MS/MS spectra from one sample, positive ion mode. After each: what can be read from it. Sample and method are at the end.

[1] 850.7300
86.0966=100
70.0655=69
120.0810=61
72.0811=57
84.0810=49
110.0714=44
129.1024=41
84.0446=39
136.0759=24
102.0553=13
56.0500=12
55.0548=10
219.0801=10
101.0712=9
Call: Low-mass fragments fit 136.0759 C8H10NO+, 120.0810 C8H10N+, 110.0714 C5H8N3+, 102.0553 C4H8NO2+, 101.0712 C4H9N2O+, 86.0966 C5H12N+, 84.0810 C5H10N+, 84.0446 C4H6NO+, 72.0811 C4H10N+, 70.0655 C4H8N+, 56.0500 C3H6N+, 55.0548 C4H7+. Possible markers: 136.0759 (tyrosine immonium), 120.0810 (phenylalanine immonium), 110.0714 (histidine immonium). Retention 4.5 min.

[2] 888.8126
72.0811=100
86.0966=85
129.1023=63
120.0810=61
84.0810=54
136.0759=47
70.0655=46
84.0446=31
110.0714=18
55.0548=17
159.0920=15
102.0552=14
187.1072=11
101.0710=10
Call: Low-mass fragments fit 159.0920 C10H11N2+, 136.0759 C8H10NO+, 120.0810 C8H10N+, 110.0714 C5H8N3+, 102.0552 C4H8NO2+, 101.0710 C4H9N2O+, 86.0966 C5H12N+, 84.0810 C5H10N+, 84.0446 C4H6NO+, 72.0811 C4H10N+, 70.0655 C4H8N+, 55.0548 C4H7+. Possible markers: 136.0759 (tyrosine immonium), 120.0810 (phenylalanine immonium), 110.0714 (histidine immonium). Retention 4.6 min.

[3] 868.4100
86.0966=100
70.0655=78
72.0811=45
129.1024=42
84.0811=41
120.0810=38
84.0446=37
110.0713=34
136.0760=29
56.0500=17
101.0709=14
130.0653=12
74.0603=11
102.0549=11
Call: Low-mass fragments fit 136.0760 C8H10NO+, 130.0653 C9H8N+, 120.0810 C8H10N+, 110.0713 C5H8N3+, 102.0549 C4H8NO2+, 101.0709 C4H9N2O+, 86.0966 C5H12N+, 84.0811 C5H10N+, 84.0446 C4H6NO+, 74.0603 C3H8NO+, 72.0811 C4H10N+, 70.0655 C4H8N+, 56.0500 C3H6N+. Possible markers: 136.0760 (tyrosine immonium), 120.0810 (phenylalanine immonium), 110.0713 (histidine immonium). Retention 5.1 min.

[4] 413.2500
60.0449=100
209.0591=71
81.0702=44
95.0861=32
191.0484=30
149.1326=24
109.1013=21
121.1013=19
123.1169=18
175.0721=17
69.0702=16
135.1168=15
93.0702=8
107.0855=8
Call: Low-mass fragments fit 149.1326 C11H17+, 135.1168 C10H15+, 123.1169 C9H15+, 121.1013 C9H13+, 109.1013 C8H13+, 107.0855 C8H11+, 95.0861 C7H11+, 93.0702 C7H9+, 81.0702 C6H9+, 69.0702 C5H9+, 60.0449 C2H6NO+. Retention 5.1 min.

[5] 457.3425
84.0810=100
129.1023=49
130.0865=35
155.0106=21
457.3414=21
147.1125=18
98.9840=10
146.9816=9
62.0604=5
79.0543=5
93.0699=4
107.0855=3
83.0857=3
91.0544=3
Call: A weak lead: FA 22:6 amide of lysine, C28H44N2O3, [M+H]+. Retention 5.8 min.
Fragment ions: 62.0604 C2H8NO+ | 79.0543 C6H7+ | 84.0810 C5H10N+ | 93.0699 C7H9+ | 130.0865 C6H12NO2+ | 147.1125 C6H15N2O2+ | 457.3414 C28H45N2O3+ precursor

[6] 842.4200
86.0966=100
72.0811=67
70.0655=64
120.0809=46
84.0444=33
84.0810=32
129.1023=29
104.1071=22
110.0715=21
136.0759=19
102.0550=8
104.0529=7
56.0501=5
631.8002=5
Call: Low-mass fragments fit 136.0759 C8H10NO+, 120.0809 C8H10N+, 110.0715 C5H8N3+, 104.1071 C5H14NO+, 102.0550 C4H8NO2+, 86.0966 C5H12N+, 84.0810 C5H10N+, 84.0444 C4H6NO+, 72.0811 C4H10N+, 70.0655 C4H8N+, 56.0501 C3H6N+. Possible markers: 136.0759 (tyrosine immonium), 120.0809 (phenylalanine immonium), 110.0715 (histidine immonium). Retention 5.8 min.

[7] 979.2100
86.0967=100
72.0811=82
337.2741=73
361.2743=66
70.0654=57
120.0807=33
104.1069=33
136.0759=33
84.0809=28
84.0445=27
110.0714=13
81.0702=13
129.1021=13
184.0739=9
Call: Low-mass fragments fit 136.0759 C8H10NO+, 120.0807 C8H10N+, 110.0714 C5H8N3+, 104.1069 C5H14NO+, 86.0967 C5H12N+, 84.0809 C5H10N+, 84.0445 C4H6NO+, 81.0702 C6H9+, 72.0811 C4H10N+, 70.0654 C4H8N+. Possible markers: 136.0759 (tyrosine immonium), 120.0807 (phenylalanine immonium), 104.1069 (choline). Retention 5.9 min.

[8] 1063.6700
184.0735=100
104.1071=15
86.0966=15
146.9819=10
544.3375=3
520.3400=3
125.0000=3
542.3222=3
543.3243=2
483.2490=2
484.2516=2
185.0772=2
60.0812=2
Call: A weak lead: LPC 19:3, C27H50NO7P, [2M+H]+. Another ion of the same compound would help confirm this. Retention 5.9 min.
Fragment ions: 86.0966 C5H12N+ | 104.1071 C5H14NO+ | 184.0735 C5H15NO4P+

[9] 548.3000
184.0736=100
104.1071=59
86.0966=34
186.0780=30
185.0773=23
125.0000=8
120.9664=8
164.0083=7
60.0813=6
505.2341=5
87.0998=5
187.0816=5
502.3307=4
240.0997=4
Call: C26H47NO9P+; most likely C26H46NO9P as [M+H]+. No structure assigned. Class: Glycerophospholipids. A better scan would help confirm this. Retention 5.9 min.
Fragment ions: 60.0813 C3H10N+ | 86.0966 C5H12N+ | 104.1071 C5H14NO+ | 125.0000 C2H6O4P+ | 184.0736 C5H15NO4P+ | 240.0997 C8H19NO5P+

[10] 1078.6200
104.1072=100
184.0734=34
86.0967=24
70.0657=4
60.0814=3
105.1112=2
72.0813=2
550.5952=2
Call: Low-mass fragments fit 104.1072 C5H14NO+, 86.0967 C5H12N+. Possible markers: 104.1072 (choline). Retention 6.0 min.

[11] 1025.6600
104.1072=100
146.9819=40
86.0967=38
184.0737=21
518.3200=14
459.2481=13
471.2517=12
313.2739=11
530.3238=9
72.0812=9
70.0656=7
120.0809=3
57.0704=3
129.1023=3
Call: Low-mass fragments fit 104.1072 C5H14NO+, 86.0967 C5H12N+, 72.0812 C4H10N+, 70.0656 C4H8N+. Possible markers: 104.1072 (choline). Retention 6.1 min.

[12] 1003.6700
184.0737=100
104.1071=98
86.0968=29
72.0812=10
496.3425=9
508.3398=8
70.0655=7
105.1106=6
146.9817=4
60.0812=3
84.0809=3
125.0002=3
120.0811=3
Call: Low-mass fragments fit 104.1071 C5H14NO+, 86.0968 C5H12N+, 72.0812 C4H10N+, 70.0655 C4H8N+. Possible markers: 104.1071 (choline). Retention 6.1 min.

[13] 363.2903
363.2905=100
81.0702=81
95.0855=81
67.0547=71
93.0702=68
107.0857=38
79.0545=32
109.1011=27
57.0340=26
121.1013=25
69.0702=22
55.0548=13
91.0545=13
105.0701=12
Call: C23H39O3+; most likely C23H40O4 as [M+H-H2O]+. No structure assigned. Retention 6.1 min.
Fragment ions: 55.0548 C4H7+ | 57.0340 C3H5O+ | 67.0547 C5H7+ | 69.0702 C5H9+ | 79.0545 C6H7+ | 81.0702 C6H9+ | 91.0545 C7H7+ | 93.0702 C7H9+ | 95.0855 C7H11+ | 105.0701 C8H9+ | 107.0857 C8H11+ | 109.1011 C8H13+ | 121.1013 C9H13+ | 363.2905 C23H39O3+ precursor

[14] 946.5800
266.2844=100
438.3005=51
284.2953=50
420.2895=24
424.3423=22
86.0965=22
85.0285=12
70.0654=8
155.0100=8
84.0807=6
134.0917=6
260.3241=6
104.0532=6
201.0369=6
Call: Low-mass fragments fit 86.0965 C5H12N+, 85.0285 C4H5O2+, 84.0807 C5H10N+, 70.0654 C4H8N+. Possible markers: 86.0965 (leucine or isoleucine immonium). Retention 6.4 min.

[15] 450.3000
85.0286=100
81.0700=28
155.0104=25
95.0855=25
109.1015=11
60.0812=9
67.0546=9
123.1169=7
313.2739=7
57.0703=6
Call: Ranked ion formulas (unconfirmed): C29H40NO3+ (88% of fragment height). Top candidate: [M+H]+ of C29H39NO3. Assuming C29H40NO3+: fragment formulas: 123.1169 C9H15+, 109.1015 C8H13+, 95.0855 C7H11+, 85.0286 C4H5O2+, 81.0700 C6H9+, 67.0546 C5H7+, 60.0812 C3H10N+, 57.0703 C4H9+. Retention 6.5 min.

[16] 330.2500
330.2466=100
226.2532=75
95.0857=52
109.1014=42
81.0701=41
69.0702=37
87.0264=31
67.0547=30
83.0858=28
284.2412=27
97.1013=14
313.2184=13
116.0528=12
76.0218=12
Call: Low-mass fragments fit 109.1014 C8H13+, 97.1013 C7H13+, 95.0857 C7H11+, 83.0858 C6H11+, 81.0701 C6H9+, 69.0702 C5H9+, 67.0547 C5H7+. Retention 6.6 min.

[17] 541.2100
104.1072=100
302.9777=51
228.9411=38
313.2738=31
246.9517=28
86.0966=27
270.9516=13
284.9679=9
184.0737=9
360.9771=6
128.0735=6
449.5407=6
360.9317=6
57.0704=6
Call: Low-mass fragments fit 104.1072 C5H14NO+, 86.0966 C5H12N+, 57.0704 C4H9+. Possible markers: 104.1072 (choline). Retention 6.6 min.

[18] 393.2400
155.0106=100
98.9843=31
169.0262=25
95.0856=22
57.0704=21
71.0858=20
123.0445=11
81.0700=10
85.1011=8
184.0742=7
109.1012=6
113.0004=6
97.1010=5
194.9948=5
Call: Tentative composition C19H38O6P+. Retention 6.7 min.
Ranked candidates for C19H37O6P [M+H]+: CPA(16:0/0:0), CCCCCCCCCCCCCCCC(=O)OCC1COP(=O)(O)O1: 0.06 | not listed: 0.94
Fragment ions: 57.0704 C4H9+ | 71.0858 C5H11+ | 81.0700 C6H9+ | 85.1011 C6H13+ | 95.0856 C7H11+ | 97.1010 C7H13+ | 98.9843 H4O4P+ | 109.1012 C8H13+ | 113.0004 CH6O4P+ | 123.0445 C7H7O2+ | 155.0106 C3H8O5P+ | 169.0262 C4H10O5P+

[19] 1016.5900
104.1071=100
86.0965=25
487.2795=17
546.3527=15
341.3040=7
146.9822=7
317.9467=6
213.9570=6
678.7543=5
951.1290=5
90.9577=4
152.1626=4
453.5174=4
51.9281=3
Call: Low-mass fragments fit 104.1071 C5H14NO+, 86.0965 C5H12N+. Possible markers: 104.1071 (choline), 86.0965 (leucine or isoleucine immonium). Retention 6.8 min.

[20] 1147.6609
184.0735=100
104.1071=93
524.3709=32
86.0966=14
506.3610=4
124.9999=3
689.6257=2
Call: Low-mass fragments fit 104.1071 C5H14NO+, 86.0966 C5H12N+. Possible markers: 104.1071 (choline). Retention 6.9 min.

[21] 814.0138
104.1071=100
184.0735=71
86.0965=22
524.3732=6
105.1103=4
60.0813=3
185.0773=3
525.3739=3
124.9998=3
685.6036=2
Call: Low-mass fragments fit 104.1071 C5H14NO+, 86.0965 C5H12N+. Possible markers: 104.1071 (choline). Retention 6.9 min.

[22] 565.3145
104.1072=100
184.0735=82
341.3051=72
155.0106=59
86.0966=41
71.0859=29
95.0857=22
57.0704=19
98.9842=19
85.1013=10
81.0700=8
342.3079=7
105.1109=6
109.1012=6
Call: Low-mass fragments fit 109.1012 C8H13+, 104.1072 C5H14NO+, 95.0857 C7H11+, 86.0966 C5H12N+, 85.1013 C6H13+, 81.0700 C6H9+, 71.0859 C5H11+, 57.0704 C4H9+. Possible markers: 104.1072 (choline). Retention 7.0 min.

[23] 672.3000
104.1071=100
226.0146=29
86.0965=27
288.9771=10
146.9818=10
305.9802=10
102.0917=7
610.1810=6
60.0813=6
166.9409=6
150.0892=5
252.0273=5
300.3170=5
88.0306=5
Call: Low-mass fragments fit 104.1071 C5H14NO+, 102.0917 C5H12NO+, 86.0965 C5H12N+, 60.0813 C3H10N+. Possible markers: 104.1071 (choline), 86.0965 (leucine or isoleucine immonium). Retention 7.0 min.

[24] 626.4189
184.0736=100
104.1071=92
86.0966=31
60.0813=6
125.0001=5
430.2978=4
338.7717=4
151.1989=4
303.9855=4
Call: Probably LPC 26:5, C34H60NO7P, as [M+H]+. Retention 7.2 min.
Fragment ions: 60.0813 C3H10N+ | 86.0966 C5H12N+ | 104.1071 C5H14NO+ | 125.0001 C2H6O4P+ | 184.0736 C5H15NO4P+

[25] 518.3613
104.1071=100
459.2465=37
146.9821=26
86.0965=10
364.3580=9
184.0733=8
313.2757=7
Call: Probably LPC 19:1, C27H54NO7P, as [M+H-H2O]+. Retention 7.3 min.
Fragment ions: 86.0965 C5H12N+ | 104.1071 C5H14NO+ | 184.0733 C5H15NO4P+ | 364.3580 C24H46NO+ loss of C3H7O5P

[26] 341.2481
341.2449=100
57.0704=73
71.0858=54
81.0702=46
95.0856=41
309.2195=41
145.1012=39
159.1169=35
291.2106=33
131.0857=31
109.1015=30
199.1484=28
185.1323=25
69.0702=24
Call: Ranked ion formulas (unconfirmed): C23H33O2+ (94% of fragment height). Assuming C23H33O2+: peaks explained: 291.2106 C22H27+, 199.1484 C15H19+, 185.1323 C14H17+, 159.1169 C12H15+, 145.1012 C11H13+, 131.0857 C10H11+, 109.1015 C8H13+, 95.0856 C7H11+, 81.0702 C6H9+, 71.0858 C5H11+, 69.0702 C5H9+, 57.0704 C4H9+. Retention 7.3 min.

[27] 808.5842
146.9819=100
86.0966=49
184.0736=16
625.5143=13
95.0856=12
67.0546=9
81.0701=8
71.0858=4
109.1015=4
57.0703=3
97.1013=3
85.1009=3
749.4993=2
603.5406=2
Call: C44H84NNaO8P+; most likely C44H84NO8P as [M+Na]+. No structure assigned. Class: Glycerophospholipids. Retention 7.5 min.
Fragment ions: 67.0546 C5H7+ | 71.0858 C5H11+ | 81.0701 C6H9+ | 86.0966 C5H12N+ | 95.0856 C7H11+ | 146.9819 C2H5NaO4P+

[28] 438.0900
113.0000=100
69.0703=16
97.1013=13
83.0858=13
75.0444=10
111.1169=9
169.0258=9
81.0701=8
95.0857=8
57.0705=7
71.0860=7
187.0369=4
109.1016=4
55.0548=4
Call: Low-mass fragments fit 111.1169 C8H15+, 97.1013 C7H13+, 95.0857 C7H11+, 83.0858 C6H11+, 81.0701 C6H9+, 75.0444 C3H7O2+, 71.0860 C5H11+, 69.0703 C5H9+, 57.0705 C4H9+. Ranked ion formulas (unconfirmed): C14H21N3O11P+ (92% of fragment height). Retention 8.0 min.

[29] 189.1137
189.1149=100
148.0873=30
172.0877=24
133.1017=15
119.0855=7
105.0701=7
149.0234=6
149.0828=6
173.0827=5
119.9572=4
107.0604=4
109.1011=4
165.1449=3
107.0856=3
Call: Composition C10H13N4+; not identified further. A better scan would help confirm this. Retention 8.8 min.
Fragment ions: 105.0701 C8H9+ loss of C2H4N4 | 107.0604 C6H7N2+ loss of C4H6N2 | 107.0856 C8H11+ loss of C2H2N4 | 148.0873 C8H10N3+ loss of C2H3N | 149.0828 C7H9N4+ loss of C3H4 | 172.0877 C10H10N3+ loss of NH3 | 173.0827 C9H9N4+ loss of CH4 | 189.1149 C10H13N4+ precursor

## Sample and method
Organism or sample type: Mus musculus
Acquired on: Q Exactive
Method: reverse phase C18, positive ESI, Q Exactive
Material: duodenum
Extract: methanol-water (1:1)
Data set: ABX 3D Mouse Plates 1-16
